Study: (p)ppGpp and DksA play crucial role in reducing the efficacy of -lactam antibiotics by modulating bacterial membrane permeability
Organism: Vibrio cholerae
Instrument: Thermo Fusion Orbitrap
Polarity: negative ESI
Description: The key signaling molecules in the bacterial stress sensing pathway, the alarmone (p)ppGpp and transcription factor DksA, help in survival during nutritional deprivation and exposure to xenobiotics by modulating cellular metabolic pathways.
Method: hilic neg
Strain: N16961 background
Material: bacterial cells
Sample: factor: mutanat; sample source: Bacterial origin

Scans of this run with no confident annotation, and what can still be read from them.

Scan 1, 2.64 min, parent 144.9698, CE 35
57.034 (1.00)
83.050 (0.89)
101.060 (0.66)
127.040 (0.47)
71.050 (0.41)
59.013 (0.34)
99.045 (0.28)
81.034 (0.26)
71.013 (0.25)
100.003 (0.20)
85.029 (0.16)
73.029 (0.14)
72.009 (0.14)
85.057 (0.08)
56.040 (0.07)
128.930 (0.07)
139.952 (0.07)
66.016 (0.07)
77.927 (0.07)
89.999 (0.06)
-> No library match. No formula scored well. The spectrum may be mixed.

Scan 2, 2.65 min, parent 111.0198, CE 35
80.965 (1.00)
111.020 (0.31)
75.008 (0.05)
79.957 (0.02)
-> The ion is C4H3N2O2-. Possibly formed in the source. Much of the strong signal is not assigned to this ion.

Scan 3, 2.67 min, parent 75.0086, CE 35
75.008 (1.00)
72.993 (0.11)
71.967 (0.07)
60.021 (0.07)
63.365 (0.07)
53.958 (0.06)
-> The ion is C2H3O3-. This scan alone may not settle the call.

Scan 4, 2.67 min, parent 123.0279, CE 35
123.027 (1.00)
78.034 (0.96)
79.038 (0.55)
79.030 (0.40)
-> C6H4NO2-; most likely C6H5NO2 as [M-H]-. No structure assigned. What was isolated is the M+1 isotope of that ion.

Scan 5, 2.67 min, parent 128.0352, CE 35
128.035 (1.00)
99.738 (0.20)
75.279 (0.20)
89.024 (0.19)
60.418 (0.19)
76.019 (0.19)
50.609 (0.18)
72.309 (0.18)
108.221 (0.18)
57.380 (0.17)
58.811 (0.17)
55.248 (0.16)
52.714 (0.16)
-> The ion is C5H6NO3-. This scan alone may not settle the call. Much of the strong signal is not assigned to this ion.

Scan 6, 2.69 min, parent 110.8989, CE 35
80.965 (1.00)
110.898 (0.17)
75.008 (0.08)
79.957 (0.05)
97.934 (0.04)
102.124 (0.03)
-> Likely inorganic or metal-containing ion. The spectrum may be mixed.

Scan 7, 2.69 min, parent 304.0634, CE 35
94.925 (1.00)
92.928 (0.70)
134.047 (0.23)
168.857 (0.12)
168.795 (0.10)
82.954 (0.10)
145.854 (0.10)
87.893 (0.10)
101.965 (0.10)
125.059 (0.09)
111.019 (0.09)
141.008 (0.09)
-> Likely inorganic or metal-containing ion.

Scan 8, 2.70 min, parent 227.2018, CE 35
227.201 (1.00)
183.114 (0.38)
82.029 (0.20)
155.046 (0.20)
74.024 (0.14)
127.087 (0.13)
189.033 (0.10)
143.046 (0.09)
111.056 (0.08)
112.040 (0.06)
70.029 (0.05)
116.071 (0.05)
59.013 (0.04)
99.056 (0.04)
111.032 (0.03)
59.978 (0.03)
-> The ion is C14H27O2-. The spectrum may be mixed.

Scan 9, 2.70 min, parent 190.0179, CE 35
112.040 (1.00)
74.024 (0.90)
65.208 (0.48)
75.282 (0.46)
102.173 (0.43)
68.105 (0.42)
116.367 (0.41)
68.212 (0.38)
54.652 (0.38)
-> Best ion formula, uncertain: C6H8NO4S-. This scan alone may not settle the call. Much of the strong signal is not assigned to this ion.

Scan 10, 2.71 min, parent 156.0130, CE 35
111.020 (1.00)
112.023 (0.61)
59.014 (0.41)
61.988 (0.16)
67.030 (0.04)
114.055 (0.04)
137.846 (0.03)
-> The ion is C5H3N2O4-. What was isolated is the M+1 isotope of that ion.

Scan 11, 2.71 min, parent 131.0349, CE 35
87.045 (1.00) "C4H7O2-"
69.034 (0.41) "C4H5O-"
76.179 (0.11)
66.363 (0.10)
104.539 (0.10)
69.430 (0.10)
63.766 (0.10)
125.576 (0.08)
-> The ion is C5H7O4-.

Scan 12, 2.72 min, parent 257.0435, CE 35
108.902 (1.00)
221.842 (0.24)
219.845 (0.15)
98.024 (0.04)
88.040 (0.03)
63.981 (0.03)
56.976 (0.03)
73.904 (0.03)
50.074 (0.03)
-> Likely inorganic or metal-containing ion.

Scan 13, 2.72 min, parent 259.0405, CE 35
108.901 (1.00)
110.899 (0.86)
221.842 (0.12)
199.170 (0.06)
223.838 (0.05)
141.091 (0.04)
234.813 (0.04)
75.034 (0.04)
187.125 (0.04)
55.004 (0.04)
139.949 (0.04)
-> Likely inorganic or metal-containing ion.

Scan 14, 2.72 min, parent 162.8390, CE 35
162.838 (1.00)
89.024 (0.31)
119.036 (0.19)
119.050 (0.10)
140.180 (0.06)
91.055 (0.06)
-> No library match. No formula scored well.

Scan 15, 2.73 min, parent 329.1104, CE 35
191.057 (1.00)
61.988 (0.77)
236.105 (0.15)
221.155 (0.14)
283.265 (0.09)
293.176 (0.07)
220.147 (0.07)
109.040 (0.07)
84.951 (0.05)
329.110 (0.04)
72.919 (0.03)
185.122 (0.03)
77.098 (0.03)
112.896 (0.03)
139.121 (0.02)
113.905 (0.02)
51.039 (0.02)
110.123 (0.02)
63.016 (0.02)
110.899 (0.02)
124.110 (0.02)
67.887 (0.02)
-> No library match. Formula candidates: C12H17N4O7-, score 0.41.
